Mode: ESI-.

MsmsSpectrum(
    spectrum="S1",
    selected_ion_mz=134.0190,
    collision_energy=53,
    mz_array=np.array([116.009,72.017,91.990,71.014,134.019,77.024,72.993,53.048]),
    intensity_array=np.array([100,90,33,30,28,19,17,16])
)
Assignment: Tentative composition C5HN4O-. The selected precursor is its M+1 isotope peak. Eluted at 7.6 min.

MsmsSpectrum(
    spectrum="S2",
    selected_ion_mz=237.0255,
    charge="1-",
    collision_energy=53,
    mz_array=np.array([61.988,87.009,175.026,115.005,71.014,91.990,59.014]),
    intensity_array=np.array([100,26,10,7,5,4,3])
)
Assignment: Tentative composition C7H9O9-. This ion alone may not settle the call. Much of the strong signal is not assigned to this ion. Eluted at 7.6 min.

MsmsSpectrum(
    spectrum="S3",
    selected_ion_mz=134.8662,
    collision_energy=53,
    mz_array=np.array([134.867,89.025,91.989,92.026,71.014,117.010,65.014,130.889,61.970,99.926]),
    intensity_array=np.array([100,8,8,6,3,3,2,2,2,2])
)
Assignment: No confident match or formula. Eluted at 7.6 min.

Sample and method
Instrument: Thermo Q Exactive Orbitrap
Study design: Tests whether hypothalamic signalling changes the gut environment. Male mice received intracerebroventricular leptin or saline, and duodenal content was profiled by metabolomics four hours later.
Run type: pooled QC
Sample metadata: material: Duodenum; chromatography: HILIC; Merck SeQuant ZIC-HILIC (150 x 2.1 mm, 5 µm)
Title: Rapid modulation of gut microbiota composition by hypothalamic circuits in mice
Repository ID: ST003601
